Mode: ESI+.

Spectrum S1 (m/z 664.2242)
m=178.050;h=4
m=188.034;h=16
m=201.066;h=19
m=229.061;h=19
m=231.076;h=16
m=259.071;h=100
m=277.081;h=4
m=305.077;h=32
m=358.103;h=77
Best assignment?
Formula: undetermined. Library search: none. It comes off at 197 s.

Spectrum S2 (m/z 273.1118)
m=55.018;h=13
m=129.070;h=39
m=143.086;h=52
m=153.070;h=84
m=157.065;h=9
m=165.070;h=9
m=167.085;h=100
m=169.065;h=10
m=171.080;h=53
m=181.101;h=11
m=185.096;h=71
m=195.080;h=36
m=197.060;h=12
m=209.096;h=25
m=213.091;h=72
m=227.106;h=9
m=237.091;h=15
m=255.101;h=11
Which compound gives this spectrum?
Likely formula C16H16O4 ([M+H]+, ion C16H17O4+). Estimated probability 0.82. It comes off at 198 s.
Assigned peaks: m/z 255.101 C16H15O3+ (H2O lost) | m/z 237.091 C16H13O2+ (2 H2O lost) | m/z 227.106 C15H15O2+ (CH2O2 lost) | m/z 213.091 C14H13O2+ (C2H4O2 lost) | m/z 209.096 C15H13O+ (CH2O2 + H2O lost) | m/z 197.060 C13H9O2+ (C3H8O2 lost) | m/z 195.080 C14H11O+ (C2H6O3 lost) | m/z 185.096 C13H13O+ (C3H4O3 lost) | m/z 181.101 C14H13+ (C2H4O4 lost) | m/z 171.080 C12H11O+ (C4H6O3 lost) | m/z 169.065 C12H9O+ (C4H8O3 lost) | m/z 167.085 C13H11+ (C3H6O4 lost) | m/z 165.070 C13H9+ (C3H8O4 lost) | m/z 157.065 C11H9O+ (C5H8O3 lost) | m/z 153.070 C12H9+ (C4H8O4 lost) | m/z 143.086 C11H11+ (C5H6O4 lost) | m/z 129.070 C10H9+ (C6H8O4 lost) | m/z 55.018 C3H3O+

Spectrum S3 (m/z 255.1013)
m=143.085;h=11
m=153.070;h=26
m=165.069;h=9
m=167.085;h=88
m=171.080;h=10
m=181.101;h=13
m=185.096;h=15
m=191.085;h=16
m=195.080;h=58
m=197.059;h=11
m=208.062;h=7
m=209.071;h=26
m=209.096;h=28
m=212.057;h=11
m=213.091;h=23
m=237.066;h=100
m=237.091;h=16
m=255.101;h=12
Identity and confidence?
The ion is C16H15O3+. Estimated probability 0.99. It comes off at 199 s.
Assigned peaks: m/z 255.101 C16H15O3+ precursor | m/z 237.091 C16H13O2+ (H2O lost) | m/z 213.091 C14H13O2+ (C2H2O lost) | m/z 209.096 C15H13O+ (CH2O2 lost) | m/z 197.059 C13H9O2+ (C3H6O lost) | m/z 195.080 C14H11O+ (C2H4O2 lost) | m/z 191.085 C15H11+ (CH2O2 + H2O lost) | m/z 185.096 C13H13O+ (C3H2O2 lost) | m/z 181.101 C14H13+ (C2H2O3 lost) | m/z 171.080 C12H11O+ (C4H4O2 lost) | m/z 167.085 C13H11+ (C3H4O3 lost) | m/z 165.069 C13H9+ (C3H6O3 lost) | m/z 153.070 C12H9+ (C4H6O3 lost) | m/z 143.085 C11H11+ (C5H4O3 lost)

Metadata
The study covers: Pseudomonas fluorescens CHA0, Pseudomonas donghuensis, Pseudomonas chlororaphis
Acquired on: Q Exactive HF
Study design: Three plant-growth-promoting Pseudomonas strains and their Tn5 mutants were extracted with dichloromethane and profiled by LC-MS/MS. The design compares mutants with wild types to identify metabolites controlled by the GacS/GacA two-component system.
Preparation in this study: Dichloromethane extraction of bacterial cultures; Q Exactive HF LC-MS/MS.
Sample metadata: extract: dichloromethane
Dataset: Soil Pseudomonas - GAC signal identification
